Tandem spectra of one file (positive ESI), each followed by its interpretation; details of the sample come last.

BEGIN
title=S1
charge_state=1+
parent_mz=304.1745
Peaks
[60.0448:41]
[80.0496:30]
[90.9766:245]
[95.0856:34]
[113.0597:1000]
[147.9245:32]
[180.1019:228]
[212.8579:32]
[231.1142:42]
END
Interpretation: Tentatively C=C(C)C(=O)OCCOCCOCCOC(=O)C(=C)C (C14H22O6, [M+NH4]+). Class: Carboxylic acids and derivatives. Retention 5.3 min.
Peak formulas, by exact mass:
  113.0597 = C6H9O2+ (loss of C8H17NO4)
Ranked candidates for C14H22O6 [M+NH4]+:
  C=C(C)C(=O)OCCOCCOCCOC(=O)C(=C)C, p=0.50
  C=C(C)C(=O)OC(C)OC(C)OC(C)OC(=O)C(=C)C, p=0.03
  other, p=0.47

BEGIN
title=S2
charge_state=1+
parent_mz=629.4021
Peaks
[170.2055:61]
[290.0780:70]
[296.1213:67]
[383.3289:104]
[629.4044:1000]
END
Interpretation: Likely formula C35H58O8 ([M+Na]+, ion C35H58NaO8+). This ion alone may not settle the call. Retention 5.1 min.
Peak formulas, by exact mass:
  629.4044 = C35H58NaO8+ precursor
  290.0780 = C15H14O6+•

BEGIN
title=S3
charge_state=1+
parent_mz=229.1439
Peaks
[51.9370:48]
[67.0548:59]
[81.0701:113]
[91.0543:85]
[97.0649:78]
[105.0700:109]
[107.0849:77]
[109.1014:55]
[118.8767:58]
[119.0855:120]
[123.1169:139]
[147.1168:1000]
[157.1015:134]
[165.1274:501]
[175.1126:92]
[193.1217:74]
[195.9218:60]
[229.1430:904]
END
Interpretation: Likely the lipid FA 12:2;O2 (C12H20O4, [M+H]+). Retention 4.0 min.
Peak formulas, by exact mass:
  229.1430 = C12H21O4+ precursor
  193.1217 = C12H17O2+ (loss of 2 H2O)
  175.1126 = C12H15O+ (loss of 3 H2O)
  165.1274 = C11H17O+ (loss of CH2O2 + H2O)
  157.1015 = C12H13+ (loss of H8O4)
  147.1168 = C11H15+ (loss of CH6O4)
  123.1169 = C9H15+ (loss of C3H6O4)
  119.0855 = C9H11+ (loss of C3H10O4)
  109.1014 = C8H13+ (loss of C4H8O4)
  107.0849 = C8H11+ (loss of C4H10O4)
  105.0700 = C8H9+ (loss of C4H12O4)
  97.0649 = C6H9O+ (loss of C6H12O3)
  91.0543 = C7H7+ (loss of C5H14O4)
  81.0701 = C6H9+ (loss of C6H12O4)
  67.0548 = C5H7+ (loss of C7H14O4)

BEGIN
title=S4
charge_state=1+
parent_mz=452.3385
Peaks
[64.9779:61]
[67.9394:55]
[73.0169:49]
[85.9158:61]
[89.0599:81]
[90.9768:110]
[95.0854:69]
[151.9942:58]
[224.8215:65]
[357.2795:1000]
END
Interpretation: Likely formula C26H42O5 ([M+NH4]+, ion C26H46NO5+). A better scan would help confirm this. Retention 6.6 min.
Peak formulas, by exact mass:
  357.2795 = C24H37O2+ (loss of C2H9NO3)
  95.0854 = C7H11+
Ranked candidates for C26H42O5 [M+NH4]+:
  CC(=O)OC1CCC2(C)C(CCC3C2CC(O)C2(C)C(C(C)CCC(=O)O)CCC32)C1, p=0.18
  CC(=O)OC1CCC2(C)C(C1)CC(O)C1C2CCC2(C)C(C(C)CCC(=O)O)CCC12, p=0.09
  CC(=O)OC1CC2CC(O)CCC2(C)C2CCC3(C)C(C(C)CCC(=O)O)CCC3C12, p=0.09
  CC(=O)OC1CC2C(CCC3CC(O)CCC32C)C2CCC(C(C)CCC(=O)O)C12C, p=0.05
  other, p=0.59

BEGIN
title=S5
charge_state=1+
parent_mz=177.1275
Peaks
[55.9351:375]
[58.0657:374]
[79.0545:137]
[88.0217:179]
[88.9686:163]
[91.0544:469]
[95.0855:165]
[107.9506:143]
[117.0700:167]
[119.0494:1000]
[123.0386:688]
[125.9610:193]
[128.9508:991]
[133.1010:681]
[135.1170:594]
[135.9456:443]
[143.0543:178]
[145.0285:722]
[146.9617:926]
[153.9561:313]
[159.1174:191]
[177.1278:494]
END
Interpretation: Ion formula C12H17O+; adduct and structure open. Much of the strong signal is not assigned to this ion. Retention 2.7 min.

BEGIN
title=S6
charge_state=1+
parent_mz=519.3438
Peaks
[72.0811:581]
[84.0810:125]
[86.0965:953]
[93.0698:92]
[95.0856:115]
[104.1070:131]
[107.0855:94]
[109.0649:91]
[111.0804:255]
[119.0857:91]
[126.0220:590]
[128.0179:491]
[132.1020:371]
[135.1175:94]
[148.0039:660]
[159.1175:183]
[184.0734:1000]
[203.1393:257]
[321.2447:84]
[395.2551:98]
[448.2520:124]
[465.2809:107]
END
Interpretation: Low-mass fragments fit 159.1175 C12H15+, 135.1175 C10H15+, 132.1020 C6H14NO2+, 119.0857 C9H11+, 109.0649 C7H9O+, 107.0855 C8H11+, 104.1070 C5H14NO+, 95.0856 C7H11+, 93.0698 C7H9+, 86.0965 C5H12N+, 84.0810 C5H10N+, 72.0811 C4H10N+. Retention 3.9 min.

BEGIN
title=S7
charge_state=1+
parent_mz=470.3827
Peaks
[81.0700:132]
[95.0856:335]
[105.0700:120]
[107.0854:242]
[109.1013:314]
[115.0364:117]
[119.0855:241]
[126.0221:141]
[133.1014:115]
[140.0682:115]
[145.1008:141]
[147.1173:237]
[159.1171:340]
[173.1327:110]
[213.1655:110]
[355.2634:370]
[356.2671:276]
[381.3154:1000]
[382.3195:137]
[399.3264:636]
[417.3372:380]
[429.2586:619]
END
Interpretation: Best ion formula, uncertain: C27H52NO5+. Retention 5.1 min.
Peak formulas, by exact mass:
  417.3372 = C27H45O3+ (loss of 2 H2O + NH3)
  399.3264 = C27H43O2+ (loss of H9NO3)
  381.3154 = C27H41O+ (loss of H11NO4)
  173.1327 = C13H17+
  159.1171 = C12H15+
  147.1173 = C11H15+
  145.1008 = C11H13+
  133.1014 = C10H13+
  119.0855 = C9H11+
  109.1013 = C8H13+
  107.0854 = C8H11+
  105.0700 = C8H9+
  95.0856 = C7H11+
  81.0700 = C6H9+

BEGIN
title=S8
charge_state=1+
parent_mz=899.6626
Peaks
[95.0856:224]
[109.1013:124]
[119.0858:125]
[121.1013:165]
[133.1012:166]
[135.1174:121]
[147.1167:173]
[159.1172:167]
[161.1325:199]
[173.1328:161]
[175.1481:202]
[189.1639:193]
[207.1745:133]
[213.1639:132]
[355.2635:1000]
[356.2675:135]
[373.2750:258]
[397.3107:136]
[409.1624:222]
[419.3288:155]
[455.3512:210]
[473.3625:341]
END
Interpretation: Low-mass fragments fit 173.1328 C13H17+, 161.1325 C12H17+, 159.1172 C12H15+, 147.1167 C11H15+, 135.1174 C10H15+, 133.1012 C10H13+, 121.1013 C9H13+, 119.0858 C9H11+, 109.1013 C8H13+, 95.0856 C7H11+. Retention 5.0 min.

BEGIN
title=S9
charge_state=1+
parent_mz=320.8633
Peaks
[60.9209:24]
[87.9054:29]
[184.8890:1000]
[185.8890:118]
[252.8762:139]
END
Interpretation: Reads as inorganic or metal-containing ion. Retention 9.3 min.

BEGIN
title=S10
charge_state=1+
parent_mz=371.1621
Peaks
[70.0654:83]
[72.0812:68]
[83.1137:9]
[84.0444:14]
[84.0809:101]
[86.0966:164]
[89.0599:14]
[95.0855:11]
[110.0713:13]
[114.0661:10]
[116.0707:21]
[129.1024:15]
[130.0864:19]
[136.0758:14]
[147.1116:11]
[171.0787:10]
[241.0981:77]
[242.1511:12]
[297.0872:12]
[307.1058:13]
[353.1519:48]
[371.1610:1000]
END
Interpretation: Precursor loses H2O to 353.1519. Low-mass fragments fit 136.0758 C8H10NO+, 130.0864 C6H12NO2+, 129.1024 C6H13N2O+, 116.0707 C5H10NO2+, 114.0661 C4H8N3O+, 95.0855 C7H11+, 89.0599 C4H9O2+, 86.0966 C5H12N+, 84.0809 C5H10N+, 84.0444 C4H6NO+, 72.0812 C4H10N+, 70.0654 C4H8N+. Retention 2.5 min.

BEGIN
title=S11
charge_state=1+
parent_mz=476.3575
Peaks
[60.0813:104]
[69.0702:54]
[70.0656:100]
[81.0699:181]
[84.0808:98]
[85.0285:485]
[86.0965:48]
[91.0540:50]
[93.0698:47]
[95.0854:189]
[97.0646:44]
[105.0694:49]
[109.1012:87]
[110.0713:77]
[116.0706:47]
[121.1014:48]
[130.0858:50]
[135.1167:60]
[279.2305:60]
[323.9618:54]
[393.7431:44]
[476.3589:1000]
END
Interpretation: A weak lead: CAR 18:0;O3, C25H49NO7, [M+H]+. Retention 3.8 min.
Peak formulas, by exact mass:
  476.3589 = C25H50NO7+ precursor
  135.1167 = C10H15+
  130.0858 = C6H12NO2+
  121.1014 = C9H13+
  116.0706 = C5H10NO2+
  109.1012 = C8H13+
  105.0694 = C8H9+
  97.0646 = C6H9O+
  95.0854 = C7H11+
  93.0698 = C7H9+
  91.0540 = C7H7+
  86.0965 = C5H12N+
  85.0285 = C4H5O2+
  84.0808 = C5H10N+
  81.0699 = C6H9+
  70.0656 = C4H8N+
  69.0702 = C5H9+
  60.0813 = C3H10N+

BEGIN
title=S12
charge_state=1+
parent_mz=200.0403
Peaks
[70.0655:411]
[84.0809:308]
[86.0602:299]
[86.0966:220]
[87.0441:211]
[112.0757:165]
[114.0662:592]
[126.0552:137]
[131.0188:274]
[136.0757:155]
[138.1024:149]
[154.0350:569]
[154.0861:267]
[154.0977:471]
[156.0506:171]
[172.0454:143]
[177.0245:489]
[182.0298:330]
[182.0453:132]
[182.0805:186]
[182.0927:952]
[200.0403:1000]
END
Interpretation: Precursor loses H2O to 182.0298, CO to 172.0454, CO2 to 156.0506, CH2O2 to 154.0350. Retention 0.4 min.

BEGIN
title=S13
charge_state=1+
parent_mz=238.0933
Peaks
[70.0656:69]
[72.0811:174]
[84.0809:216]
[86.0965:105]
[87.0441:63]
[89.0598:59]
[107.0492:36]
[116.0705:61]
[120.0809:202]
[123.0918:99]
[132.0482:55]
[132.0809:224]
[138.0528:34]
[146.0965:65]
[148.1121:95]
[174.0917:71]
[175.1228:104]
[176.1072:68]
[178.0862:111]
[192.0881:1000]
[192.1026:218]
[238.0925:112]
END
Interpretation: Likely formula C9H11N5O3 ([M+H]+, ion C9H12N5O3+). Retention 0.6 min.
Peak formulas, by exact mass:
  238.0925 = C9H12N5O3+ precursor
  192.0881 = C8H10N5O+ (loss of CH2O2)
  123.0918 = C7H11N2+ (loss of C2HN3O3)
  116.0705 = C5H10NO2+ (loss of C4H2N4O)
  89.0598 = C4H9O2+ (loss of C5H3N5O)
  87.0441 = C4H7O2+ (loss of C5H5N5O)
  84.0809 = C5H10N+ (loss of C4H2N4O3)
  70.0656 = C4H8N+ (loss of C5H4N4O3)
Ranked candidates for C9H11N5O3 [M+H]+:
  Sepiapterin, CC(O)C(=O)C1=Nc2c([nH]c(N)nc2=O)NC1, p=0.36
  other, p=0.64

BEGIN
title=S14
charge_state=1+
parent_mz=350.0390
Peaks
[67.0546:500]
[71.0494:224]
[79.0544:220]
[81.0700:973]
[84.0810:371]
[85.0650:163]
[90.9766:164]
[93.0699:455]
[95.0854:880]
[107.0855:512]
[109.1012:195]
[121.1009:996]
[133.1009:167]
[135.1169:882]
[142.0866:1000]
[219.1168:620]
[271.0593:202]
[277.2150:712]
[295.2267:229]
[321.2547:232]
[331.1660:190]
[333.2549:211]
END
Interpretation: Low-mass fragments fit 142.0866 C7H12NO2+, 135.1169 C10H15+, 133.1009 C10H13+, 121.1009 C9H13+, 109.1012 C8H13+, 107.0855 C8H11+, 95.0854 C7H11+, 93.0699 C7H9+, 85.0650 C5H9O+, 84.0810 C5H10N+, 81.0700 C6H9+, 79.0544 C6H7+, 71.0494 C4H7O+, 67.0546 C5H7+. Retention 3.6 min.

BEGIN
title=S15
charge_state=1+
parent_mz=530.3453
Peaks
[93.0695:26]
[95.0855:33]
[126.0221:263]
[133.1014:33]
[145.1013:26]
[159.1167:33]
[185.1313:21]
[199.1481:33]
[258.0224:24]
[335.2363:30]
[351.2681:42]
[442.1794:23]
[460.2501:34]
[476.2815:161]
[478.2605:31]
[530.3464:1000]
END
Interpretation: Low-mass fragments fit 159.1167 C12H15+, 145.1013 C11H13+, 133.1014 C10H13+, 95.0855 C7H11+, 93.0695 C7H9+. Retention 4.4 min.

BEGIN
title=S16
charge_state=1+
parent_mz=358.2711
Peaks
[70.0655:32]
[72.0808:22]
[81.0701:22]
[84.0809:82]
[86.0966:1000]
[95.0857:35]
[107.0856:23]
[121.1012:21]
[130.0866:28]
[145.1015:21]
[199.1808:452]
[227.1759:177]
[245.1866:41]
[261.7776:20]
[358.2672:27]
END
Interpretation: Likely formula C18H35N3O4 ([M+H]+, ion C18H36N3O4+). Retention 3.2 min.
Peak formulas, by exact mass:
  358.2672 = C18H36N3O4+ precursor
  245.1866 = C12H25N2O3+ (loss of C6H11NO)
  227.1759 = C12H23N2O2+ (loss of C6H13NO2)
  199.1808 = C11H23N2O+ (loss of C7H13NO3)
  86.0966 = C5H12N+
  84.0809 = C5H10N+
Ranked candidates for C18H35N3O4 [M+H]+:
  Leu-leu-leu, CC(C)CC(N)C(=O)NC(CC(C)C)C(=O)NC(CC(C)C)C(=O)O, p=0.15
  Ile-Ile-Ile, CCC(C)C(N)C(=O)NC(C(=O)NC(C(=O)O)C(C)CC)C(C)CC, p=0.04
  other, p=0.81

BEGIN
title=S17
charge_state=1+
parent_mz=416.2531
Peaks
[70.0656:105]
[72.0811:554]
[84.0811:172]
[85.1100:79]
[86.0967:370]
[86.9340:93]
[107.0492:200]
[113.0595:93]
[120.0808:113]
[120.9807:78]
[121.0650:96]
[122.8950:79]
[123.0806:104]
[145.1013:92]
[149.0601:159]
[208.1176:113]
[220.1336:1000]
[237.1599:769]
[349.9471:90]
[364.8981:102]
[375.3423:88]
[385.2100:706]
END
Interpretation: Precursor loses CH5N to 385.2100. Low-mass fragments fit 145.1013 C11H13+, 123.0806 C8H11O+, 121.0650 C8H9O+, 120.0808 C8H10N+, 107.0492 C7H7O+, 86.0967 C5H12N+, 84.0811 C5H10N+, 72.0811 C4H10N+, 70.0656 C4H8N+. Retention 3.5 min.

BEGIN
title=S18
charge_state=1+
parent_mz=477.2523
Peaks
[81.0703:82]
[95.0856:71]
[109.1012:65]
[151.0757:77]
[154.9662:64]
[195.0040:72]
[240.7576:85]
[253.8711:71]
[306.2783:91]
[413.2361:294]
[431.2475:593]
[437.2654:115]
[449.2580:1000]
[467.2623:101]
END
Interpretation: Precursor loses CO to 449.2580, CH2O2 to 431.2475, CH2O2 + H2O to 413.2361. Low-mass fragments fit 109.1012 C8H13+, 95.0856 C7H11+, 81.0703 C6H9+. Candidate ion formulas, none certain: C25H38N2O5P+, score 0.14. Retention 6.1 min.

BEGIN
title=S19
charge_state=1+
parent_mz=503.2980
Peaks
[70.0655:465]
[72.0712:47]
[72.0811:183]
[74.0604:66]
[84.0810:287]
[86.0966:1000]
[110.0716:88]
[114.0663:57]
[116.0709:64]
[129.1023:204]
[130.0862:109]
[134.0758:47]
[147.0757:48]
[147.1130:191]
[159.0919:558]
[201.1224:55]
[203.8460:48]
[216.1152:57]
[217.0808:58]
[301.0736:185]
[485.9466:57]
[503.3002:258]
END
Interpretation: Low-mass fragments fit 159.0919 C10H11N2+, 147.1130 C6H15N2O2+, 116.0709 C5H10NO2+, 86.0966 C5H12N+, 84.0810 C5H10N+, 74.0604 C3H8NO+, 72.0811 C4H10N+, 70.0655 C4H8N+. Retention 2.3 min.

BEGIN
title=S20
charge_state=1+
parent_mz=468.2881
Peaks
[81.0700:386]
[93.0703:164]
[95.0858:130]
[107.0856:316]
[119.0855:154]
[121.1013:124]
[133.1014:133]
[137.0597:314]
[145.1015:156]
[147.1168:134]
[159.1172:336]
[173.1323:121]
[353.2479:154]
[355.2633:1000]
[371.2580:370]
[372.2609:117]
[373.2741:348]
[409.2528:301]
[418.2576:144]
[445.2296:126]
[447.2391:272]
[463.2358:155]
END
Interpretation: Low-mass fragments fit 173.1323 C13H17+, 159.1172 C12H15+, 147.1168 C11H15+, 145.1015 C11H13+, 133.1014 C10H13+, 121.1013 C9H13+, 119.0855 C9H11+, 107.0856 C8H11+, 95.0858 C7H11+, 93.0703 C7H9+, 81.0700 C6H9+. Candidate ion formulas, none certain: C24H42N3O4S+, score 0.14. Retention 4.9 min.

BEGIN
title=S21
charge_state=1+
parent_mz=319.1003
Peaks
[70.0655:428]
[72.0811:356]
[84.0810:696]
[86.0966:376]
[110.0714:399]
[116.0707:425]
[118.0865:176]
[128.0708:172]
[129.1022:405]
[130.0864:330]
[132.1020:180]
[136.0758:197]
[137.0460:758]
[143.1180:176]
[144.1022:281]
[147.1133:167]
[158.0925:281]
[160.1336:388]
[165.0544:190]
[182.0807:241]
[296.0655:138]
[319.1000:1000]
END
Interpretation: Low-mass fragments fit 144.1022 C7H14NO2+, 136.0758 C8H10NO+, 132.1020 C6H14NO2+, 130.0864 C6H12NO2+, 128.0708 C6H10NO2+, 118.0865 C5H12NO2+, 116.0707 C5H10NO2+, 86.0966 C5H12N+, 84.0810 C5H10N+, 72.0811 C4H10N+, 70.0655 C4H8N+. Retention 0.3 min.

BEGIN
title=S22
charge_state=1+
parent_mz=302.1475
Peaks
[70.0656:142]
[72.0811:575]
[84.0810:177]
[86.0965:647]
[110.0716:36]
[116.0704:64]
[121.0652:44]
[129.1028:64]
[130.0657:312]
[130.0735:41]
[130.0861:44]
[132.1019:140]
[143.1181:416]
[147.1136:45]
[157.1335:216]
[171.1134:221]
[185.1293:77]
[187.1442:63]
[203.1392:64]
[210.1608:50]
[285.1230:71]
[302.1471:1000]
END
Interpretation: Low-mass fragments fit 143.1181 C7H15N2O+, 130.0657 C9H8N+, 129.1028 C6H13N2O+, 121.0652 C8H9O+, 116.0704 C5H10NO2+, 86.0965 C5H12N+, 84.0810 C5H10N+, 72.0811 C4H10N+, 70.0656 C4H8N+. Candidate ion formulas, none certain: C14H21N3NaO3+, score 0.11; C14H19F3N3O+, score 0.10. Retention 2.2 min.

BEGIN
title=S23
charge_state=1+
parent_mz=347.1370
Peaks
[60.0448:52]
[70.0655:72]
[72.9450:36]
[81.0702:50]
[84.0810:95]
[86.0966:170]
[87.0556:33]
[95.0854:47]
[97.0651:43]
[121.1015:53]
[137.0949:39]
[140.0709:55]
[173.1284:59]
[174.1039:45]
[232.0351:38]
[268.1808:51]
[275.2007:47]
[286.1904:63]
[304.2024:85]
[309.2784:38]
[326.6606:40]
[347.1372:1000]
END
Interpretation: Low-mass fragments fit 140.0709 C7H10NO2+, 121.1015 C9H13+, 97.0651 C6H9O+, 95.0854 C7H11+, 87.0556 C3H7N2O+, 86.0966 C5H12N+, 84.0810 C5H10N+, 81.0702 C6H9+, 70.0655 C4H8N+, 60.0448 C2H6NO+. Retention 3.2 min.
